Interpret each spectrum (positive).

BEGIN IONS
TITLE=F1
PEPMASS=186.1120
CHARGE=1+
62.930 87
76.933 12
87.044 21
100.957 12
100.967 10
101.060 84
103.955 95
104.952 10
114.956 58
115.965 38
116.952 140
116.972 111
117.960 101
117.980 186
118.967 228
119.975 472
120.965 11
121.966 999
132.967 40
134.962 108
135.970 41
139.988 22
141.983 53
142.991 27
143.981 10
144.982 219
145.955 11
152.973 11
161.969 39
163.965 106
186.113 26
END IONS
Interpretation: Likely inorganic or metal-containing ion. Confidence 0.80. Eluted at 8.3 min.

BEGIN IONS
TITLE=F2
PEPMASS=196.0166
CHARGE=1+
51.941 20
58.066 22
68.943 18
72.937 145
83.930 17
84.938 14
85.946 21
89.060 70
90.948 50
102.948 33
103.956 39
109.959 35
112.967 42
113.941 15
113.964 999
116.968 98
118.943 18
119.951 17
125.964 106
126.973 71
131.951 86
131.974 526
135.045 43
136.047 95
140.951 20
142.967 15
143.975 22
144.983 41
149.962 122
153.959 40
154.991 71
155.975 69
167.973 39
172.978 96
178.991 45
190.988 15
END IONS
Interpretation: Likely inorganic or metal-containing ion. Confidence 0.80. Eluted at 8.3 min.

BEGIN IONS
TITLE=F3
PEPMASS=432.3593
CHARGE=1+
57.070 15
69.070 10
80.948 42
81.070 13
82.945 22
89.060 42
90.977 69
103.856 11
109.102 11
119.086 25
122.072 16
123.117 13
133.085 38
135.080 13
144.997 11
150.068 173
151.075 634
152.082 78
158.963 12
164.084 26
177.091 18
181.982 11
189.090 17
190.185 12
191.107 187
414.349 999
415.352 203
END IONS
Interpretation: Precursor loses H2O to 414.349. Formula candidates: C26H46N3O2+ (81% of fragment height). Top candidate: [M+H]+ of C26H45N3O2. Under C26H46N3O2+: fragment formulas: 414.349 C26H44N3O+, 191.107 C12H15O2+, 152.082 C7H10N3O+, 151.075 C9H11O2+. Eluted at 8.4 min.

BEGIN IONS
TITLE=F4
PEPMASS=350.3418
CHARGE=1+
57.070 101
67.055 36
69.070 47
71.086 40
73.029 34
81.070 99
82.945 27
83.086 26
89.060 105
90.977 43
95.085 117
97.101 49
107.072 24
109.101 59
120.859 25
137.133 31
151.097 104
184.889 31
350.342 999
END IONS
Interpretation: Best ion formula, uncertain: C23H44NO+. A better scan would help confirm this. Confidence 0.80. Eluted at 8.7 min.
Assigned peaks: 57.070: C4H9+ | 67.055: C5H7+ | 69.070: C5H9+ | 71.086: C5H11+ | 81.070: C6H9+ | 83.086: C6H11+ | 95.085: C7H11+ | 97.101: C7H13+ | 109.101: C8H13+ | 137.133: C10H17+ | 350.342: precursor

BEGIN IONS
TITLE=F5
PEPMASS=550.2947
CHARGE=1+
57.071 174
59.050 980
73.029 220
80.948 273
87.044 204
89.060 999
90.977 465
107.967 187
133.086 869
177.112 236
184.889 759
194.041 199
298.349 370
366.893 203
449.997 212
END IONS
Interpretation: By mass alone: 133.086 C6H13O3+, 89.060 C4H9O2+, 87.044 C4H7O2+, 73.029 C3H5O2+, 59.050 C3H7O+, 57.071 C4H9+. Commonly read as 133.086 (polyethylene glycol unit), 89.060 (polyethylene glycol unit), though other structures fit. Eluted at 8.8 min.

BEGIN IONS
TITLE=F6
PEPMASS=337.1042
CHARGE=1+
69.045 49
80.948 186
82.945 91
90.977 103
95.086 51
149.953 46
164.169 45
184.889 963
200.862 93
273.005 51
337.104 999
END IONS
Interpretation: By mass alone: 95.086 C7H11+, 69.045 C3H5N2+. Eluted at 8.8 min.

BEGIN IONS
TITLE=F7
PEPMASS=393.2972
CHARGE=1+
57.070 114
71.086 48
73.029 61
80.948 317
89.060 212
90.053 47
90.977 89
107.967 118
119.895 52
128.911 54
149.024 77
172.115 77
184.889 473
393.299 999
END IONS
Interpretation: By mass alone: 89.060 C4H9O2+, 73.029 C3H5O2+, 71.086 C5H11+, 57.070 C4H9+. Commonly read as 89.060 (polyethylene glycol unit), though other structures fit. Eluted at 8.8 min.

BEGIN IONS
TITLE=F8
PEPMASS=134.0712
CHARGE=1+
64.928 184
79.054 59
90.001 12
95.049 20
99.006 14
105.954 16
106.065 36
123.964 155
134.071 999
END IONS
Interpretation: The ion is C7H8N3+. Eluted at 9.3 min.

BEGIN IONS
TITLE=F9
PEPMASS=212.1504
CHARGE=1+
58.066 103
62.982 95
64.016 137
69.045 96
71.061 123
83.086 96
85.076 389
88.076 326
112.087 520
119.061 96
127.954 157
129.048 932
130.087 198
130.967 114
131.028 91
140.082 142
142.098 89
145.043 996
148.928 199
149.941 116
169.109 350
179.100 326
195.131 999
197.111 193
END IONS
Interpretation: By mass alone: 140.082 C6H10N3O+, 85.076 C4H9N2+, 71.061 C3H7N2+, 69.045 C3H5N2+. Eluted at 9.4 min.

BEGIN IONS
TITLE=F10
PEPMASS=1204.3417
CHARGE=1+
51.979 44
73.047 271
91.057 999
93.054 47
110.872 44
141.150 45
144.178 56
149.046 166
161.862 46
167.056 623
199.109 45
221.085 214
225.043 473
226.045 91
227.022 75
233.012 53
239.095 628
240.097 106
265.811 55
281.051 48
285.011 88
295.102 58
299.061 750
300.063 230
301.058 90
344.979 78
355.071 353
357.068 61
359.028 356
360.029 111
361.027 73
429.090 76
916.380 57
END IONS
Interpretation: Likely siloxane background ion. Confidence 0.95. Eluted at 9.4 min.

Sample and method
Organism or sample type: Mus musculus
MS platform: Q Exactive
Preparation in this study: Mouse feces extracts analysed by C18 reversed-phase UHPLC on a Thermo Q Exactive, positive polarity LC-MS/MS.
Sample metadata: material: feces; medium: high-fat diet; genotype: wild type
Study: SEED - Fpr1
MassIVE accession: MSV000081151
